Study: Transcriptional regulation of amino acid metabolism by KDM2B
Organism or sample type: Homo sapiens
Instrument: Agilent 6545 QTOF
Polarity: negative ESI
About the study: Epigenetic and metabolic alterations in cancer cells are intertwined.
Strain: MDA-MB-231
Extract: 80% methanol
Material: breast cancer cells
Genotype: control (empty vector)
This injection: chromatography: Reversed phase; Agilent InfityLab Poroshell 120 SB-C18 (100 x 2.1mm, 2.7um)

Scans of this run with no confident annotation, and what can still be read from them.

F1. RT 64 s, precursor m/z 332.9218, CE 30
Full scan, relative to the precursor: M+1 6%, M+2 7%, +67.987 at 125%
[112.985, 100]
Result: Probably not a sample metabolite as such: salt cluster ion, C5HO6F6NaK-. This scan alone may not settle the call.

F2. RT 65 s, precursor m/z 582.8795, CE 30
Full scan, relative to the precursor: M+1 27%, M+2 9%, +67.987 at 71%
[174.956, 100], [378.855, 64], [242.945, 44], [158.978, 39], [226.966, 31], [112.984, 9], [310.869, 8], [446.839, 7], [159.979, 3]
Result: Reads as inorganic or metal-containing ion.

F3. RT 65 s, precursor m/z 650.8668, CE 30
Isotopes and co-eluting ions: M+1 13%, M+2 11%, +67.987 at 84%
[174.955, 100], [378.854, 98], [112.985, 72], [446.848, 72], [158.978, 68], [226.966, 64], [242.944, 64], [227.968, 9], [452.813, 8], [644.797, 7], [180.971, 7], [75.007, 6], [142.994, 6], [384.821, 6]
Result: Reads as inorganic or metal-containing ion.

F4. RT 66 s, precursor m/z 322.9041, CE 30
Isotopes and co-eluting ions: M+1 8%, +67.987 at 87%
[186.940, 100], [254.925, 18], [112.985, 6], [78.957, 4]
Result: Reads as inorganic or metal-containing ion.

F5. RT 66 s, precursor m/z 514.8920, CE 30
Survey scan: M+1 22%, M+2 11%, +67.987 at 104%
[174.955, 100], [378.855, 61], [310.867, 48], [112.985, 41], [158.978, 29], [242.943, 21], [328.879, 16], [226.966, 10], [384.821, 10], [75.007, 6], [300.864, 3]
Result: Reads as inorganic or metal-containing ion.

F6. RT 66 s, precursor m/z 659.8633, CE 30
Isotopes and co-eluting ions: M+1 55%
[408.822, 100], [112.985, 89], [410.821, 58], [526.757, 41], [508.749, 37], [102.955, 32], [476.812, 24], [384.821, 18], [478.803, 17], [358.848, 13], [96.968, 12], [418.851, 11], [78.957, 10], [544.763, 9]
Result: Reads as inorganic or metal-containing ion.

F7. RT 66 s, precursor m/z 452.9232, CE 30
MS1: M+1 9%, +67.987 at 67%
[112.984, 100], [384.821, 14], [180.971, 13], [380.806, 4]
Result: Reads as inorganic or metal-containing ion.

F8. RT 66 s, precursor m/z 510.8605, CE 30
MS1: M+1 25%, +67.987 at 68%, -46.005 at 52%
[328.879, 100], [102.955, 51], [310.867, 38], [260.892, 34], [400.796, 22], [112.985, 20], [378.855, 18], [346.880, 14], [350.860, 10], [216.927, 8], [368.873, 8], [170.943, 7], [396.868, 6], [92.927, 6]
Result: Reads as inorganic or metal-containing ion.

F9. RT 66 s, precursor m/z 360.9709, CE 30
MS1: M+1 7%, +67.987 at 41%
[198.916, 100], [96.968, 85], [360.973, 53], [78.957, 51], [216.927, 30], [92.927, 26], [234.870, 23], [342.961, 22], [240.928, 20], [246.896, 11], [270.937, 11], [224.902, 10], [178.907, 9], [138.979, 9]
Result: Reads as inorganic or metal-containing ion.

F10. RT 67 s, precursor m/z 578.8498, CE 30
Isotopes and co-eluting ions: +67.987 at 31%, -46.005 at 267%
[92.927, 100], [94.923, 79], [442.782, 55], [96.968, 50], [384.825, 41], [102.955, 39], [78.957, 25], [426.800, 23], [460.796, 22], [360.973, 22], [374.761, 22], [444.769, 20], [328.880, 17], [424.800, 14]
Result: Reads as inorganic or metal-containing ion.

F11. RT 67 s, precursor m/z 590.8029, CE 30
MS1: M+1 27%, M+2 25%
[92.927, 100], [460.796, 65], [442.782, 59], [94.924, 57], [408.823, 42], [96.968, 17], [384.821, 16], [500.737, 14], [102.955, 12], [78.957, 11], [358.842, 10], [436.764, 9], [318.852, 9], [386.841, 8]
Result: Reads as inorganic or metal-containing ion.

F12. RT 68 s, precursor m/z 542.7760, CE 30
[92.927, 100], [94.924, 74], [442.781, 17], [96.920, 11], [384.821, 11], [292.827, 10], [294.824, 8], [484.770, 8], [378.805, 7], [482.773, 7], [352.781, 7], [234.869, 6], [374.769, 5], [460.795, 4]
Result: Reads as inorganic or metal-containing ion.

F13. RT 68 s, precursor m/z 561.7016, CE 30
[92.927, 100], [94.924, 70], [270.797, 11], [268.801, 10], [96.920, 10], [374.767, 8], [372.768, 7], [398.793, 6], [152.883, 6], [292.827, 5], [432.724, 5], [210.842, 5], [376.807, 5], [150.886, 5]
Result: Reads as inorganic or metal-containing ion.

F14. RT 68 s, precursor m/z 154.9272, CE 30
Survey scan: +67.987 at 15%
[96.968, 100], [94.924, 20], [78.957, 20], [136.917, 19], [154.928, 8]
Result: Reads as inorganic or metal-containing ion.

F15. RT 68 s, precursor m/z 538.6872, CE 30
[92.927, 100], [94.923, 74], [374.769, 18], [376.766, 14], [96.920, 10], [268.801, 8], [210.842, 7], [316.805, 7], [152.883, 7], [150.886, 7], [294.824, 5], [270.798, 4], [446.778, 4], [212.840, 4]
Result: Reads as inorganic or metal-containing ion.
